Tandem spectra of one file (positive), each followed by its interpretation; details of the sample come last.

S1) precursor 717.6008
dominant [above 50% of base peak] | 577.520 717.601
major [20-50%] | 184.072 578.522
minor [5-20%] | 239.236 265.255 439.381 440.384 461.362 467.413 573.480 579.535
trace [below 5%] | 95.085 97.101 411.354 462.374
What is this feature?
Fragments with one fitting formula: 97.101 C7H13+, 95.085 C7H11+. tR 579 s.

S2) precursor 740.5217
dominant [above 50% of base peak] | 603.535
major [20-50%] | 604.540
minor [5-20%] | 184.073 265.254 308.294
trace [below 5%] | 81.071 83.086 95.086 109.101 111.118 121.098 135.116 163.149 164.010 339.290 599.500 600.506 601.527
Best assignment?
Tentative composition C41H75NO8P+. This scan alone may not settle the call. tR 557 s.
Assigned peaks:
  603.535: C39H71O4+
  308.294: C20H38NO+
  265.254: C18H33O+
  184.073: C5H15NO4P+

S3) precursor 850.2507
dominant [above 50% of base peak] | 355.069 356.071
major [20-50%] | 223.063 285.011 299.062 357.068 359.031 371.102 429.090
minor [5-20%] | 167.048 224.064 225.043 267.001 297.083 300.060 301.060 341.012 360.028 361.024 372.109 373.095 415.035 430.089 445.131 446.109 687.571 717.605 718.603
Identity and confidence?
Reads as siloxane background ion. tR 655 s.

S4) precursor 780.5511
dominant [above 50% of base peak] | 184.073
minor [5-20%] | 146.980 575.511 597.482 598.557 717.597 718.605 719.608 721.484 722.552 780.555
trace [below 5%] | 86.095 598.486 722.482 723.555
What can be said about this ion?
Ion C44H79NO8P+, likely [M+H]+ of C44H78NO8P; structure open. Class: Glycerophospholipids. tR 593 s.
Assigned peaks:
  780.555: C44H79NO8P+ (precursor)
  722.552: C42H77NO6P+
  721.484: C41H70O8P+
  598.557: C40H72NO2+
  184.073: C5H15NO4P+

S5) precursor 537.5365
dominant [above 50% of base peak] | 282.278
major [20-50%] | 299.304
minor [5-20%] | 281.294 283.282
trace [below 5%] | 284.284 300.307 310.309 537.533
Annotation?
[M+H]+ of C34H68N2O2; a weak lead is N-[2-(hexadecanoylamino)ethyl]hexadecanamide, CCCCCCCCCCCCCCCC(=O)NCCNC(=O)CCCCCCCCCCCCCCC or something close to it. Class: Fatty Acyls. tR 651 s.
Assigned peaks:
  537.533: C34H69N2O2+ (precursor)
  282.278: C18H36NO+
  281.294: C18H37N2+
Chance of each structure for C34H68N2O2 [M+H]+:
  N-[2-(hexadecanoylamino)ethyl]hexadecanamide, CCCCCCCCCCCCCCCC(=O)NCCNC(=O)CCCCCCCCCCCCCCC 68%
  none of these 32%

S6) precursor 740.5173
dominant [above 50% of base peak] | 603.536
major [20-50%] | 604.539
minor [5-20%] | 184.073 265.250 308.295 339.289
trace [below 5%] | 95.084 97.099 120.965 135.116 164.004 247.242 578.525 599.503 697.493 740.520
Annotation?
Tentatively the lipid PE 34:1 (C39H76NO8P, [M+Na]+). This ion alone may not settle the call. tR 524 s.
Assigned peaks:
  740.520: C39H76NNaO8P+ (precursor)
  308.295: C20H38NO+
  265.250: C16H34NaO+
  247.242: C18H31+

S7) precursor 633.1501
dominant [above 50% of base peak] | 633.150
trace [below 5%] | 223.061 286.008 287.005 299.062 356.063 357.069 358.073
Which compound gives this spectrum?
Reads as siloxane background ion. This scan alone may not settle the call. tR 570 s.

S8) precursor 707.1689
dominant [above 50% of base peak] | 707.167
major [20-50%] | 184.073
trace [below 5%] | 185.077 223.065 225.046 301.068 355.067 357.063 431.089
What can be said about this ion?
Reads as siloxane background ion. This scan alone may not settle the call. tR 601 s.

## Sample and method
Instrument: maXis
Run type: blank
Method: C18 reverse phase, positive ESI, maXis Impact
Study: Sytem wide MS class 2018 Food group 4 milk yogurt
Keywords: yogurt, milk, food, GFOP
